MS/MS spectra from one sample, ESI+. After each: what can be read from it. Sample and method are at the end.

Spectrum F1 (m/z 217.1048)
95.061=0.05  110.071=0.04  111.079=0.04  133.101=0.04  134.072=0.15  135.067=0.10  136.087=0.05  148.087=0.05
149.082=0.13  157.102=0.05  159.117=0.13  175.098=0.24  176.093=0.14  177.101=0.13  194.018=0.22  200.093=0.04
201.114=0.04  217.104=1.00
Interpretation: Low-mass fragments fit 159.117 C12H15+, 157.102 C12H13+, 149.082 C7H9N4+, 148.087 C8H10N3+, 136.087 C7H10N3+, 135.067 C6H7N4+, 134.072 C7H8N3+, 110.071 C5H8N3+, 95.061 C5H7N2+. No formula scored well. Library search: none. RT 50 s.

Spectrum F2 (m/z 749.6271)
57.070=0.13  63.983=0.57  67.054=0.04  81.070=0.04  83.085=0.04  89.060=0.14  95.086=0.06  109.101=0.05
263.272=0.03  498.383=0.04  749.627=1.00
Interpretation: Low-mass fragments fit 109.101 C8H13+, 95.086 C7H11+, 89.060 C4H9O2+, 83.085 C6H11+, 81.070 C6H9+, 67.054 C5H7+, 57.070 C4H9+. No formula scored well. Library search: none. RT 50 s.

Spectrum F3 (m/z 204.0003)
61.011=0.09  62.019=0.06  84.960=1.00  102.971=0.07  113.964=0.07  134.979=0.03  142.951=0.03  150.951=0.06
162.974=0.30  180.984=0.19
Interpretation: Reads as inorganic or metal-containing ion. RT 51 s.

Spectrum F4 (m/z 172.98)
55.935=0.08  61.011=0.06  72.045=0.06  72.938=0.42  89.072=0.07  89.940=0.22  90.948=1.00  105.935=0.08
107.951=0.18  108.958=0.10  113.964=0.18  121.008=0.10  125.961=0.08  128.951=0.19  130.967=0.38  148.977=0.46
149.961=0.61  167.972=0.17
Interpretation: Reads as inorganic or metal-containing ion. RT 53 s.

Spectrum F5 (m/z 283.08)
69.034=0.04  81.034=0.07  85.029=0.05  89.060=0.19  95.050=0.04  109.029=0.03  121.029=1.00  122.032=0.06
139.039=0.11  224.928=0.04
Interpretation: Low-mass fragments fit 139.039 C7H7O3+, 89.060 C4H9O2+, 81.034 C5H5O+. No formula scored well. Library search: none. RT 67 s.

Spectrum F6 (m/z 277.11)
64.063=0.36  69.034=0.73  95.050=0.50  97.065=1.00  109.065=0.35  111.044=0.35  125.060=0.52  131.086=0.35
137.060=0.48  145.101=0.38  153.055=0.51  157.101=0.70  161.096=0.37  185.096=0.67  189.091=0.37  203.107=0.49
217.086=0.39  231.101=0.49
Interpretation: Low-mass fragments fit 157.101 C12H13+, 145.101 C11H13+, 131.086 C10H11+, 125.060 C7H9O2+, 111.044 C6H7O2+, 109.065 C7H9O+, 97.065 C6H9O+, 95.050 C6H7O+, 69.034 C4H5O+. No formula scored well. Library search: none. RT 78 s.

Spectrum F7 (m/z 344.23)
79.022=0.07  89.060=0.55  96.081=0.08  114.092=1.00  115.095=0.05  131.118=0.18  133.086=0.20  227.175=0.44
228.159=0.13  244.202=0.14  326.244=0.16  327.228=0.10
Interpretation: Low-mass fragments fit 131.118 C6H15N2O+, 114.092 C6H12NO+, 96.081 C6H10N+, 89.060 C4H9O2+. No formula scored well. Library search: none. RT 85 s.

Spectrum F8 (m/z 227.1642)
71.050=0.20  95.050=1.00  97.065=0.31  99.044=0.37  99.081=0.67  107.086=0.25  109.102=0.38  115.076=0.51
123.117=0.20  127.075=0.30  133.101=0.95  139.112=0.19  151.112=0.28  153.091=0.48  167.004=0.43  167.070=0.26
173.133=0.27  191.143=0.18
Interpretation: Low-mass fragments fit 151.112 C10H15O+, 139.112 C9H15O+, 127.075 C7H11O2+, 123.117 C9H15+, 115.076 C6H11O2+, 109.102 C8H13+, 107.086 C8H11+, 99.081 C6H11O+, 99.044 C5H7O2+, 97.065 C6H9O+, 95.050 C6H7O+. No formula scored well. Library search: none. RT 87 s.

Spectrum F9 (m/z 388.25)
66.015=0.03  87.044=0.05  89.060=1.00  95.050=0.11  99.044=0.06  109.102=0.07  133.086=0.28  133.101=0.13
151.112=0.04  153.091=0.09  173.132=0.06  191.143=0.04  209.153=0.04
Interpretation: Low-mass fragments fit 173.132 C13H17+, 109.102 C8H13+, 99.044 C5H7O2+, 95.050 C6H7O+, 89.060 C4H9O2+, 87.044 C4H7O2+. No formula scored well. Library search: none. RT 95 s.

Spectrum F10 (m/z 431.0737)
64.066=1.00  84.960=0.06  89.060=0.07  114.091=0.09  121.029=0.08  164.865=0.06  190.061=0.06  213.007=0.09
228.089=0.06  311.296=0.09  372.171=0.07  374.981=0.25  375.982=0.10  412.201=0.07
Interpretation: Low-mass fragments fit 114.091 C6H12NO+, 89.060 C4H9O2+. No formula scored well. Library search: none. RT 114 s.

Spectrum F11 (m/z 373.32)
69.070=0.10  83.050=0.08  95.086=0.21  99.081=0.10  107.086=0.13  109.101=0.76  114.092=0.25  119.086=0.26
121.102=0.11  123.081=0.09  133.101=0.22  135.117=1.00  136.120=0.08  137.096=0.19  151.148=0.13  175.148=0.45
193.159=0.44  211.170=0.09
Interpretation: Low-mass fragments fit 151.148 C11H19+, 137.096 C9H13O+, 123.081 C8H11O+, 119.086 C9H11+, 114.092 C6H12NO+, 109.101 C8H13+, 107.086 C8H11+, 99.081 C6H11O+, 95.086 C7H11+, 83.050 C5H7O+, 69.070 C5H9+. No formula scored well. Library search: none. RT 131 s.

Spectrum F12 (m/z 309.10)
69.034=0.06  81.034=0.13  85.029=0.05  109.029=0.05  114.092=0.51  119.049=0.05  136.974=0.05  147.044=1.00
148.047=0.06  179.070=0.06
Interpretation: Low-mass fragments fit 114.092 C6H12NO+, 85.029 C4H5O2+, 81.034 C5H5O+, 69.034 C4H5O+. No formula scored well. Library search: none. RT 135 s.

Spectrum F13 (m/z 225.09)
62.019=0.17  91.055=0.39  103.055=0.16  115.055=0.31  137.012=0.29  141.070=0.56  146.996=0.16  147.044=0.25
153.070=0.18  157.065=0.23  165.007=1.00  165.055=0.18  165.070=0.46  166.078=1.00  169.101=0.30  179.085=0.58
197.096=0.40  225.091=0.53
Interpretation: Low-mass fragments fit 169.101 C13H13+, 141.070 C11H9+, 115.055 C9H7+, 103.055 C8H7+, 91.055 C7H7+. No formula scored well. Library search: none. RT 170 s.

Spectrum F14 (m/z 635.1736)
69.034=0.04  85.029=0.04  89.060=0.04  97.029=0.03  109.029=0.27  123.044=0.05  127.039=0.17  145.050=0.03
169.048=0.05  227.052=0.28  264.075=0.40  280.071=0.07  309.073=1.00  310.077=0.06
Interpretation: Low-mass fragments fit 127.039 C6H7O3+, 109.029 C6H5O2+. No formula scored well. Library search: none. RT 187 s.

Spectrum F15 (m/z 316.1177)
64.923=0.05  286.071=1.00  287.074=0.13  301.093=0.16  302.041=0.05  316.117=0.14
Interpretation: No formula scored well. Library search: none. RT 191 s.

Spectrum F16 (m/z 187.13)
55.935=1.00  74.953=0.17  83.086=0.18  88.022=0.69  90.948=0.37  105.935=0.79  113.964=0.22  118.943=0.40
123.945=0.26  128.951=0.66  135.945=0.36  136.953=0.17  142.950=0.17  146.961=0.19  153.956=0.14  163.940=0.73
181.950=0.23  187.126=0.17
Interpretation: Reads as inorganic or metal-containing ion. RT 195 s.

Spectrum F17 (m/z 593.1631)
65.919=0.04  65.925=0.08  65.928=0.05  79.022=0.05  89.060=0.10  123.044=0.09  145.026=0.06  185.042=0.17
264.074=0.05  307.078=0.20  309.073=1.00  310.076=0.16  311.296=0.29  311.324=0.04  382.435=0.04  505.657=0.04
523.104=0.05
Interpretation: Low-mass fragments fit 123.044 C7H7O2+, 89.060 C4H9O2+. No formula scored well. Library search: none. RT 204 s.

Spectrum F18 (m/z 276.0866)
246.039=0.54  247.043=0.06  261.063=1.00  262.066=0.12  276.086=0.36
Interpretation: No formula scored well. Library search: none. RT 206 s.

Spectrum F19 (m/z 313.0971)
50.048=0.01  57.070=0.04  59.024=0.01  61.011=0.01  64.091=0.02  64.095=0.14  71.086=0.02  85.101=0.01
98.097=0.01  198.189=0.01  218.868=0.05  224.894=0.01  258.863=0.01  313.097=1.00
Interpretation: Low-mass fragments fit 98.097 C6H12N+, 85.101 C6H13+, 71.086 C5H11+, 57.070 C4H9+. No formula scored well. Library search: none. RT 209 s.

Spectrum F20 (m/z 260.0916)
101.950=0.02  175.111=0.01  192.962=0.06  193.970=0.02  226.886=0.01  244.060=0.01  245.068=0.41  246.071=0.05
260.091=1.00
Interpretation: No formula scored well. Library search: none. RT 212 s.

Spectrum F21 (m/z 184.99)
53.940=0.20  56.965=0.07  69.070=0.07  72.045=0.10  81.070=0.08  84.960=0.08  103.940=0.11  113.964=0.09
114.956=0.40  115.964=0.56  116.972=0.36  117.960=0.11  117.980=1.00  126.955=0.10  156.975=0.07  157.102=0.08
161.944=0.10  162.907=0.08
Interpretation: Reads as inorganic or metal-containing ion. RT 213 s.

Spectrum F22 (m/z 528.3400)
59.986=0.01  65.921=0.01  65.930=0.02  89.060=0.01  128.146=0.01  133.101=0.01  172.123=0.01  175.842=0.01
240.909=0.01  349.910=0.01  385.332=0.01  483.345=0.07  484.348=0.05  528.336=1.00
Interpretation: Low-mass fragments fit 89.060 C4H9O2+. No formula scored well. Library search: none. RT 223 s.

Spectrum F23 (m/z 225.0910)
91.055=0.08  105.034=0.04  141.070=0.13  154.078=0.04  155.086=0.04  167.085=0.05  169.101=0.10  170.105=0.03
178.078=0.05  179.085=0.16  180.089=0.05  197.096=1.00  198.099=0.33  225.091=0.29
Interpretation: Low-mass fragments fit 169.101 C13H13+, 141.070 C11H9+, 91.055 C7H7+. No formula scored well. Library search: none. RT 226 s.

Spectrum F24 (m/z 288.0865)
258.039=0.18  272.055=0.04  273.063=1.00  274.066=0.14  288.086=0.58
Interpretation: No formula scored well. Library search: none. RT 239 s.

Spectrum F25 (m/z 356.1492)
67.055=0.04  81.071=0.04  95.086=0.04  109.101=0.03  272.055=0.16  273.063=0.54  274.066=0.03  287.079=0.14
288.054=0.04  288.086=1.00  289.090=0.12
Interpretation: No formula scored well. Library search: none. RT 240 s.

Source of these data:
Sample origin: Euphorbiaceae
Mass spectrometer: Q-Exactive Plus
Preparation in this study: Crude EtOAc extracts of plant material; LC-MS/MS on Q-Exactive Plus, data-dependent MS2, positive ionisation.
Material: plant crude extract
Extract: ethyl acetate
Method: Q-Exactive Plus, ddMS2, positive mode
Setting: New Caledonia
Project: New Caledonian Euphorbiaceae part2
